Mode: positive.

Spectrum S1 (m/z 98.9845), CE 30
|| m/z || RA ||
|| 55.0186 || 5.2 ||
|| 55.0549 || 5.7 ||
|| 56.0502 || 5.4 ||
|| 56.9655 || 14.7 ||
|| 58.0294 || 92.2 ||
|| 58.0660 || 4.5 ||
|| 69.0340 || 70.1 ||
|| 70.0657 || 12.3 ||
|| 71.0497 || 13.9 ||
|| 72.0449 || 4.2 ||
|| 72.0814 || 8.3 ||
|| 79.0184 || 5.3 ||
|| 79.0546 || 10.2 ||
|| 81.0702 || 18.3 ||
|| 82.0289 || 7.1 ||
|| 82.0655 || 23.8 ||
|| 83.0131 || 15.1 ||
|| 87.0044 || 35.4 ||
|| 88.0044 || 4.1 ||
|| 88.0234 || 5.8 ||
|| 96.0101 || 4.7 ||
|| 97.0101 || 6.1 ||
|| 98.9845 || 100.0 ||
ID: Unknown. The spectrum may be mixed. Elutes at 5.3 min.

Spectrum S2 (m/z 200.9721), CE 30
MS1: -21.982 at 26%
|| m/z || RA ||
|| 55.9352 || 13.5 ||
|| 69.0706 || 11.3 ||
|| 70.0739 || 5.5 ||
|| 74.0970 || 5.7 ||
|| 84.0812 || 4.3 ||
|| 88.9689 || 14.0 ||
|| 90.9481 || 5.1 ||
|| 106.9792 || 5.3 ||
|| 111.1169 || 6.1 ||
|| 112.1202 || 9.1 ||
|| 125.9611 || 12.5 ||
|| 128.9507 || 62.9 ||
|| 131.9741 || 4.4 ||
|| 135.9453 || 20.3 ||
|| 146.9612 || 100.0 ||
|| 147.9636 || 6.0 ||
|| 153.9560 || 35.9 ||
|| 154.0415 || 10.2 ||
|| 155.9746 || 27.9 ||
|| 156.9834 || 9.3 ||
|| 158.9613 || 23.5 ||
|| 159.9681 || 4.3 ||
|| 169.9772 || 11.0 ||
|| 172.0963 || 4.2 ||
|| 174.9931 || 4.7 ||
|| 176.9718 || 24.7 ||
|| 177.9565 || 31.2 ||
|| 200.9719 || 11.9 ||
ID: Reads as inorganic or metal-containing ion. Elutes at 5.3 min.

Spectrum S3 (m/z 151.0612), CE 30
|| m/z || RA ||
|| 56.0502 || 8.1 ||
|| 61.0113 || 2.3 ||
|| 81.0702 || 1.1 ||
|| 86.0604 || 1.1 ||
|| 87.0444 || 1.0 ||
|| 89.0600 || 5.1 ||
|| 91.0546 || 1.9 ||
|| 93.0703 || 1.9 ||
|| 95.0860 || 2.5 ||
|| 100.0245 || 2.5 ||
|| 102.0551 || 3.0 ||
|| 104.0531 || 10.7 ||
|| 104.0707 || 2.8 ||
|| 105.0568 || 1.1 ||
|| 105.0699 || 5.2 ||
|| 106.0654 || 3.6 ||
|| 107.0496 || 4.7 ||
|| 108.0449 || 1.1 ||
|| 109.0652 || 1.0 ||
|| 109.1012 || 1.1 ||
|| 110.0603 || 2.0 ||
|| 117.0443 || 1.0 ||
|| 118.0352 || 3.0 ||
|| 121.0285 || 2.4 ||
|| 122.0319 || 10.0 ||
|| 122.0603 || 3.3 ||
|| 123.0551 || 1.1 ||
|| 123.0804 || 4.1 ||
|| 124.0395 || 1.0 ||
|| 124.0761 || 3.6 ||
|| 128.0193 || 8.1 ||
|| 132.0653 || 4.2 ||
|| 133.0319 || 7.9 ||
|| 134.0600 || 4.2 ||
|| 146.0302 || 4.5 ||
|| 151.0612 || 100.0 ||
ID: Ion formula probably C5H12NO2S+. The selected precursor is its M+1 isotope peak. The spectrum may be mixed. Elutes at 5.3 min.

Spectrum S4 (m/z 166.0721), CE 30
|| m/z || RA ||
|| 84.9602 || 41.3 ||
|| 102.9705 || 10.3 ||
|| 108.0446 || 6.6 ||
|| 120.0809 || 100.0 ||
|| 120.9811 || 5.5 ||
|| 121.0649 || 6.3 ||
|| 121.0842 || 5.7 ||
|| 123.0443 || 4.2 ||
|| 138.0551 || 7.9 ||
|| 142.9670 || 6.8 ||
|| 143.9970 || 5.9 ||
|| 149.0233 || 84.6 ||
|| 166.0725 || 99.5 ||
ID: Ion formula probably C6H8N5O+. The call may need more than this one scan. Some main peaks are unassigned, so the spectrum may be mixed. The spectrum may be mixed. Elutes at 5.3 min.

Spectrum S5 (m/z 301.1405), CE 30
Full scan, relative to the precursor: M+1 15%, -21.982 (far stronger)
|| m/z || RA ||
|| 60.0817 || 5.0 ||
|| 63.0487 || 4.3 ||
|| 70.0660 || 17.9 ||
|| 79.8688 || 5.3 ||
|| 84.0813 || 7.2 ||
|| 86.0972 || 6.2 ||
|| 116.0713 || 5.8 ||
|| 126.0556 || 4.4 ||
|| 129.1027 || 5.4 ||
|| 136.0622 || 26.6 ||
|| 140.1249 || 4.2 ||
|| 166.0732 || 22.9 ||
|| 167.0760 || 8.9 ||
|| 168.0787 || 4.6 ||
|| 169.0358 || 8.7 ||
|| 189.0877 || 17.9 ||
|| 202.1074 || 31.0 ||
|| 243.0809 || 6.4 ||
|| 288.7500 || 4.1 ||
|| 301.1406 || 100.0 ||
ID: Fragments with one fitting formula: 136.0622 C5H6N5+, 129.1027 C6H13N2O+, 126.0556 C6H8NO2+, 116.0713 C5H10NO2+, 84.0813 C5H10N+. Commonly read as 136.0622 (protonated adenine), 84.0813 (lysine or pipecolate immonium), though other structures fit. Elutes at 5.4 min.

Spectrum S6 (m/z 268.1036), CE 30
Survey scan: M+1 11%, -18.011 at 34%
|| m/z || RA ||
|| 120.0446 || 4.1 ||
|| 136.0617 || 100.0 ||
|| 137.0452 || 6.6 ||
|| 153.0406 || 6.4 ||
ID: Losses from the precursor: C5H8O4 to 136.0617. Likely Adenosine, Nc1ncnc2c1ncn2C1OC(CO)C(O)C1O (C10H13N5O4, [M+H]+). Elutes at 5.4 min.
Ranked candidates for C10H13N5O4 [M+H]+: 82% Adenosine, Nc1ncnc2c1ncn2C1OC(CO)C(O)C1O | 18% none of these

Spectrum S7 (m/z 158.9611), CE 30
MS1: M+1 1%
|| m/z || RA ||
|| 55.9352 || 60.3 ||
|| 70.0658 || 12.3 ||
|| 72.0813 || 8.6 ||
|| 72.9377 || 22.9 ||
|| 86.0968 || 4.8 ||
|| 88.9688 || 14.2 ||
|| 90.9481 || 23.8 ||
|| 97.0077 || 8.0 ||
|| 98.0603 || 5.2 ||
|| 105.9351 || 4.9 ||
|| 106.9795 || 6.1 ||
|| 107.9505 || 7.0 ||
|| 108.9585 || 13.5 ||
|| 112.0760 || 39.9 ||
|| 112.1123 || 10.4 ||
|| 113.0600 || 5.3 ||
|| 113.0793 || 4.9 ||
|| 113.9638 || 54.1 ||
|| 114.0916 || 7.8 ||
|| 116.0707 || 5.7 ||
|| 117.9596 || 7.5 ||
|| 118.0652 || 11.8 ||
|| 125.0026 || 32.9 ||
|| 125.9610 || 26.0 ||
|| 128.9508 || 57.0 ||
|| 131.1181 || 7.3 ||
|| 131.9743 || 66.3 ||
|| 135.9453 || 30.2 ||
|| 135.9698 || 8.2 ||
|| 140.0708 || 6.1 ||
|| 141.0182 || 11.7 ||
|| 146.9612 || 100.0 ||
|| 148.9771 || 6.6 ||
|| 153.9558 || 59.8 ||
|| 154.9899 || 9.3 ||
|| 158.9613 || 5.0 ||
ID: Reads as inorganic or metal-containing ion. Elutes at 5.3 min.

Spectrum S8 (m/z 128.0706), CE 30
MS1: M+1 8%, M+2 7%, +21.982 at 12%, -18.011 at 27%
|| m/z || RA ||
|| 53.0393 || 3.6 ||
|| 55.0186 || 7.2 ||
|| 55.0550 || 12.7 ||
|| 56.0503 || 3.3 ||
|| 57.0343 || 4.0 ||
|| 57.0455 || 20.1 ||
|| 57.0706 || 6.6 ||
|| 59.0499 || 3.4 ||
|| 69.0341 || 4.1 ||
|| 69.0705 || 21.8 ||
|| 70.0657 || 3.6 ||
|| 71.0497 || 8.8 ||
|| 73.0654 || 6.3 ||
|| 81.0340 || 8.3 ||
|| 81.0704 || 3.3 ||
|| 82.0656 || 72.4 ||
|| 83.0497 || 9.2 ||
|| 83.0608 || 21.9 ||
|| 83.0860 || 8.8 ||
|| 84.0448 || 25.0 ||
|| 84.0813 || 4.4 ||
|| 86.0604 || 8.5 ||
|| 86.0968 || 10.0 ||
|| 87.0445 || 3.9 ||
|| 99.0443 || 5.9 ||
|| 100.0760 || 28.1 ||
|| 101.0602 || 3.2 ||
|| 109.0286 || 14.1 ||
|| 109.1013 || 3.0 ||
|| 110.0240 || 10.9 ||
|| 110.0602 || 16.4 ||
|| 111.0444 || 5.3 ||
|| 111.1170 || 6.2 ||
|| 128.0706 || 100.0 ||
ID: Losses from the precursor: H2O to 110.0602, CO to 100.0760, CH3NO to 83.0497, CH2O2 to 82.0656. Ion formula probably C6H10NO2+. Elutes at 5.3 min.

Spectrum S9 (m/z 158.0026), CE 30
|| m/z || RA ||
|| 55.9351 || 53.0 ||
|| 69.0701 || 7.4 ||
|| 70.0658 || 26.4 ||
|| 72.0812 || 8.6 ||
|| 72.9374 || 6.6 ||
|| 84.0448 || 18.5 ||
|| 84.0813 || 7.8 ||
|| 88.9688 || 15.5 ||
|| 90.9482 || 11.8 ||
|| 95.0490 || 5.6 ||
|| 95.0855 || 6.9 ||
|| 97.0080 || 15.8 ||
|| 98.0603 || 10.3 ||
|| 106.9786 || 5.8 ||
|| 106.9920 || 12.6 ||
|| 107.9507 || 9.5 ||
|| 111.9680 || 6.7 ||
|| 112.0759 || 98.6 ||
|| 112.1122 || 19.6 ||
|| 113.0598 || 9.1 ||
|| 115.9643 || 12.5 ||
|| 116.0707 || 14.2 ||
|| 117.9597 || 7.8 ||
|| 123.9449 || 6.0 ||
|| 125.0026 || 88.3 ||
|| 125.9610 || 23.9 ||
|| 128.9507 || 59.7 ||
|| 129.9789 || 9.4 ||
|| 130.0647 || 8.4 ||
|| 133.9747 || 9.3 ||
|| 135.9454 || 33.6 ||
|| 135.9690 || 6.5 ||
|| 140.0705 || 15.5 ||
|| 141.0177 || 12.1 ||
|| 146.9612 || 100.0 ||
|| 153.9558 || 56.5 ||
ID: Probably not a sample metabolite as such: iron adduct ion, FeC5H10O2+. The spectrum may be mixed. Elutes at 5.3 min.

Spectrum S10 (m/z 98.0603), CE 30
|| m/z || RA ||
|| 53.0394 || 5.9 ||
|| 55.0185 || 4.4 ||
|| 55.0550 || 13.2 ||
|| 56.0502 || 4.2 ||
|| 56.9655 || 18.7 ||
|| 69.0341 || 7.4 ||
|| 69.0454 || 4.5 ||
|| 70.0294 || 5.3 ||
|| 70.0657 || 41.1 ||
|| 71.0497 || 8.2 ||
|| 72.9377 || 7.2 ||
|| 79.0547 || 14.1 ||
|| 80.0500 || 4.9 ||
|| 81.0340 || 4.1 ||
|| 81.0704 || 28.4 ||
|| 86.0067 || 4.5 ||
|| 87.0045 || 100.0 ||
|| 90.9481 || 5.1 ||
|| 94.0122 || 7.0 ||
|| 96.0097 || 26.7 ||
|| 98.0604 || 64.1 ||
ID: Losses from the precursor: CO to 70.0657. Ion formula probably C5H8NO+. The call may need more than this one scan. Some main peaks are unassigned, so the spectrum may be mixed. The spectrum may be mixed. Elutes at 5.3 min.

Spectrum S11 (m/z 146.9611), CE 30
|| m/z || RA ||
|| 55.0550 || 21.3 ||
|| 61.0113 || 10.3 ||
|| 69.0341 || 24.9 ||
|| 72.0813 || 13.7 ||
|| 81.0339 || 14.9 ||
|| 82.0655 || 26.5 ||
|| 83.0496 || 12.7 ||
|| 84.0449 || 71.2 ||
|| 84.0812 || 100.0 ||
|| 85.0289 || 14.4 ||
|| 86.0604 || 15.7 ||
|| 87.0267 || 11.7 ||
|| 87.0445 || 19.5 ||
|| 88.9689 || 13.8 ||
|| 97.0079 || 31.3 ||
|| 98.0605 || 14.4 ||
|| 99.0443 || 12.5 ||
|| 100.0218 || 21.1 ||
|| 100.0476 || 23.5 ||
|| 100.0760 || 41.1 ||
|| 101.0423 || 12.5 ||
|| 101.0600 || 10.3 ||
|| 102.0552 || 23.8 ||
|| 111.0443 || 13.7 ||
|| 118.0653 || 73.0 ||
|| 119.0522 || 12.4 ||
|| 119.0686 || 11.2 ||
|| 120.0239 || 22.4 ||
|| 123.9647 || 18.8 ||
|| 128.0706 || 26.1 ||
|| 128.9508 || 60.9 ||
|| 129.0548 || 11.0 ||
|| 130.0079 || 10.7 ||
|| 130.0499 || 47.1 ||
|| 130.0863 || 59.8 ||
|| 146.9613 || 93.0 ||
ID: Losses from the precursor: H2O to 128.9508. The spectrum may be mixed. Elutes at 5.4 min.

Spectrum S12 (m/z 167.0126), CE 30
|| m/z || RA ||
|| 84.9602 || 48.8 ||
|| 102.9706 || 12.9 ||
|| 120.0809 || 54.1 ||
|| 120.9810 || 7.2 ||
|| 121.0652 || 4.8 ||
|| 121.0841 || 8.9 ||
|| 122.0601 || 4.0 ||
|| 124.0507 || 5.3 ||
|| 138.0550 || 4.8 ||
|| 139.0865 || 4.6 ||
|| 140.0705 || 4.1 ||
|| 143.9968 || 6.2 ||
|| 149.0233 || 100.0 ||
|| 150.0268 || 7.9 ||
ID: Not annotated. The spectrum may be mixed. Elutes at 5.3 min.

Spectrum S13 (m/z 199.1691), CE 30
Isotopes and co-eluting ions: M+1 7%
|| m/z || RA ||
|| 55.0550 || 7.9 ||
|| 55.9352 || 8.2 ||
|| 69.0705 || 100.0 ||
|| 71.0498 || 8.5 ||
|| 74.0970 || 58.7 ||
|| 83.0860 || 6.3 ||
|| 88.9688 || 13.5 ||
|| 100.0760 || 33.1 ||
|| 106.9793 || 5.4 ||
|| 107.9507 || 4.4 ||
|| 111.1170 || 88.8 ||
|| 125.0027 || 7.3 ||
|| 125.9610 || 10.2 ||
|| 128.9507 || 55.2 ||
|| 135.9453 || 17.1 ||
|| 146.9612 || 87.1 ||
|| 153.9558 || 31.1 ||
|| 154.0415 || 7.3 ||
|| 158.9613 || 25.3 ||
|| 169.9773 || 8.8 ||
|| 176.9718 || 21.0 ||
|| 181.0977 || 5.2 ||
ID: Ion formula C12H23O2+; adduct and structure open. Some main peaks are unassigned, so the spectrum may be mixed. Elutes at 5.4 min.

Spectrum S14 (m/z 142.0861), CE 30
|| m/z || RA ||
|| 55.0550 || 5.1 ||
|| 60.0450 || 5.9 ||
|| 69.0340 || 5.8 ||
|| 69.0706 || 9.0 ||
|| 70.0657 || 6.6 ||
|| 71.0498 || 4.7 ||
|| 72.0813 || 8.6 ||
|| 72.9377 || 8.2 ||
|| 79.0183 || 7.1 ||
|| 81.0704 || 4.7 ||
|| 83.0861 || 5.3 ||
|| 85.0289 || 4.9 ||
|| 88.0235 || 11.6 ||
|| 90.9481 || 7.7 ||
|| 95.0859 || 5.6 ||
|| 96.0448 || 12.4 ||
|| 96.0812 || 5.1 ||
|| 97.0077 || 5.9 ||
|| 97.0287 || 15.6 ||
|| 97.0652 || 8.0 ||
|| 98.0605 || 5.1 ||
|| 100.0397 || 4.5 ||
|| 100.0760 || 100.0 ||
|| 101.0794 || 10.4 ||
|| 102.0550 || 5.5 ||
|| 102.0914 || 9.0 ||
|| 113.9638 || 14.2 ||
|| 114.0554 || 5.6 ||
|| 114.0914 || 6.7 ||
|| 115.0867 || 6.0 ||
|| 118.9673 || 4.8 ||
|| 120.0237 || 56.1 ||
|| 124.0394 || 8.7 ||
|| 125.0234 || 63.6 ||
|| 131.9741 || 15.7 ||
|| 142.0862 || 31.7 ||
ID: Losses from the precursor: C2H2O to 100.0760. Ion formula C7H12NO2+; adduct and structure open. The spectrum may be mixed. Elutes at 5.3 min.

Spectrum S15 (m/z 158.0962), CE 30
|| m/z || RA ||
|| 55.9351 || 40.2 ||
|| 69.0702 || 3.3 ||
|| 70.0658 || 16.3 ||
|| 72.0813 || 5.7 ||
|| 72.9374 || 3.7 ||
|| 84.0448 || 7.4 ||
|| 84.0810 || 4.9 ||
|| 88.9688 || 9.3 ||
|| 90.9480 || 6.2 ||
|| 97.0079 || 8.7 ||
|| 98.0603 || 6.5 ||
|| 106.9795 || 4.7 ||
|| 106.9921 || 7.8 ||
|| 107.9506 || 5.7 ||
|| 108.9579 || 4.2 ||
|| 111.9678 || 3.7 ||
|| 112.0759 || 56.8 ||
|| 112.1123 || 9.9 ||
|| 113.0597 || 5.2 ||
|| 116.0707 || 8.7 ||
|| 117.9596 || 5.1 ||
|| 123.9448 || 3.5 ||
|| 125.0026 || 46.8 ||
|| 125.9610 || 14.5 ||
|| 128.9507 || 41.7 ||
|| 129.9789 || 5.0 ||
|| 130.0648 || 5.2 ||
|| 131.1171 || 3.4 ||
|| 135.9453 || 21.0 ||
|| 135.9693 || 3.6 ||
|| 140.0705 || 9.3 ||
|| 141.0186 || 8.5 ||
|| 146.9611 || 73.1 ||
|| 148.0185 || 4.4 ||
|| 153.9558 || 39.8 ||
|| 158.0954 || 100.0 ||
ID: Fragments with one fitting formula: 130.0648 C9H8N+, 84.0810 C5H10N+, 70.0658 C4H8N+. Commonly read as 70.0658 (proline immonium), though other structures fit. The spectrum may be mixed. Elutes at 5.3 min.

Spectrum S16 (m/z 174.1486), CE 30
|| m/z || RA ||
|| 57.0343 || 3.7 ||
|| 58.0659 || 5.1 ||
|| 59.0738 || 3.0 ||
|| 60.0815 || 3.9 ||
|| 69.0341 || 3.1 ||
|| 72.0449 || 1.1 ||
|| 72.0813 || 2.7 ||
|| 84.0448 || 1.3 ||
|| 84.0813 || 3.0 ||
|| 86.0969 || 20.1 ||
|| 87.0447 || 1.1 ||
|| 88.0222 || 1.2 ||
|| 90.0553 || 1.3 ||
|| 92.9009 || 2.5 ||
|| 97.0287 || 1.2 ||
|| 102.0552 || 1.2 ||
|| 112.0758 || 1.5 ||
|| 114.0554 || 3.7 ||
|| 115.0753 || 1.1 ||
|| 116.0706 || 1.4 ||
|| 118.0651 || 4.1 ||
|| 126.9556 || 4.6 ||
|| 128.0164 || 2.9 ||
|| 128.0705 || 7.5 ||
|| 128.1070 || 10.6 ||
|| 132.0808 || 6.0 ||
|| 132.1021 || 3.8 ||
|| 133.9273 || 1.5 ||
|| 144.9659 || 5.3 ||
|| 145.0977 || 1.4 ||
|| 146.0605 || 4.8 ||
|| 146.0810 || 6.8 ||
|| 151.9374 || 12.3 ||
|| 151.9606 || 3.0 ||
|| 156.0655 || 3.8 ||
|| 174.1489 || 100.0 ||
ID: Losses from the precursor: C2H6O to 128.1070. Ion formula C9H20NO2+; adduct and structure open. The spectrum may be mixed. Elutes at 5.3 min.

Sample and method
Source: Mus musculus
Mass spectrometer: Thermo Q Exactive Orbitrap
Material: kidney
Method: positive mode
Time: day 21 after surgery
Treatment: unilateral ischemia-reperfusion (UIR)
Strain: C57BL/6
This injection: surgery: UIR
Dataset: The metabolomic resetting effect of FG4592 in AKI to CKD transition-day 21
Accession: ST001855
